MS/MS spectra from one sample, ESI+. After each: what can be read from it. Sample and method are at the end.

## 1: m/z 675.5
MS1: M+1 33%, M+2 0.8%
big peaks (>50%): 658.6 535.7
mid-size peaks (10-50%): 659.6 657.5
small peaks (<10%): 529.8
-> Reads as inorganic or metal-containing ion. (p = 0.65). Elutes at 93.4 min. Energy setting: 35.

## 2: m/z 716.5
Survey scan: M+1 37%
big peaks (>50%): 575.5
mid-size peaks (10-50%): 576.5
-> Best ion formula, uncertain: C39H75NO8P+. A better scan would help confirm this. Elutes at 94.2 min. Energy setting: 35.

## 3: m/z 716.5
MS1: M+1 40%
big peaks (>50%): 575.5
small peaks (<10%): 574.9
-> Best ion formula, uncertain: C39H75NO8P+. A better scan would help confirm this. (p = 0.69). Elutes at 94.1 min. Energy setting: 35.

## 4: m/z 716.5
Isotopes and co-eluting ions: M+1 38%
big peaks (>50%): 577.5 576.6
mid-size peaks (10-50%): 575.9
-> Tentatively the lipid PE 34:2 (C39H74NO8P, [M+H]+). A better scan would help confirm this. (p = 0.65). Elutes at 94.2 min. Energy setting: 35.

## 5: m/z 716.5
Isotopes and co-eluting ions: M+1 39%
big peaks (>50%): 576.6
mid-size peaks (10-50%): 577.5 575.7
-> Best ion formula, uncertain: C39H75NO8P+. A better scan would help confirm this. Elutes at 94.2 min. Energy setting: 35.

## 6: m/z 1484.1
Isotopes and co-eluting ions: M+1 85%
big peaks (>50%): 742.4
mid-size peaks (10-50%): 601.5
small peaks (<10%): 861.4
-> Best ion formula, uncertain: C82H153N2O16P2+. This ion alone may not settle the call. Elutes at 93.1 min. Energy setting: 35.

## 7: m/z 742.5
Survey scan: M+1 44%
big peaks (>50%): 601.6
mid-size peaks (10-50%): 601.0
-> Best ion formula, uncertain: C41H77NO8P+. A better scan would help confirm this. Elutes at 93.2 min. Energy setting: 35.

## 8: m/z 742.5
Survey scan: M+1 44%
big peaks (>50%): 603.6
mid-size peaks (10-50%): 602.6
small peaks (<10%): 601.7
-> Best ion formula, uncertain: C41H77NO8P+. A better scan would help confirm this. Elutes at 93.4 min. Energy setting: 35.

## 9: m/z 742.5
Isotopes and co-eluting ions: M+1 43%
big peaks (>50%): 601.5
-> Composition C41H77NO8P+; not identified further. A better scan would help confirm this. Elutes at 95.3 min. Energy setting: 35.

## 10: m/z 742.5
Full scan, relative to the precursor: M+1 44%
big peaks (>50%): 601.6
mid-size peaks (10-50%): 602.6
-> Best ion formula, uncertain: C41H77NO8P+. A better scan would help confirm this. (p = 0.71). Elutes at 93.4 min. Energy setting: 35.

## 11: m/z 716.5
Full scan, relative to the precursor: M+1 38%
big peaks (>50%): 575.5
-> Best ion formula, uncertain: C39H75NO8P+. A better scan would help confirm this. (p = 0.69). Elutes at 94.2 min. Energy setting: 35.

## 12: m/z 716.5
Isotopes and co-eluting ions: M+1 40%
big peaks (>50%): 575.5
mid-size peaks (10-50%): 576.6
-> Best ion formula, uncertain: C39H75NO8P+. (p = 0.65). Elutes at 93.5 min. Energy setting: 35.

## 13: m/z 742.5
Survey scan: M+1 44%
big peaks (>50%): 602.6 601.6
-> Best ion formula, uncertain: C41H77NO8P+. A better scan would help confirm this. (p = 0.71). Elutes at 93.3 min. Energy setting: 35.

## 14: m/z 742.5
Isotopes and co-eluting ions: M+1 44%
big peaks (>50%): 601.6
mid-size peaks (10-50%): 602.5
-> Tentatively the lipid PE 36:3 (C41H76NO8P, [M+H]+). A better scan would help confirm this. (p = 0.67). Elutes at 93.4 min. Energy setting: 35.

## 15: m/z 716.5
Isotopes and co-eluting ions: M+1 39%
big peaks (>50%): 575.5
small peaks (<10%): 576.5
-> Best ion formula, uncertain: C39H75NO8P+. (p = 0.70). Elutes at 94.3 min. Energy setting: 35.

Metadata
Listed for the study as a whole: food metagenome, blank sample
Mass spectrometer: LTQ-FT (Thermo Fisher Scientific)
Run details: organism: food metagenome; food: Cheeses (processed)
Title: Untargeted metabolome analysis of foods using LC-MS (1)
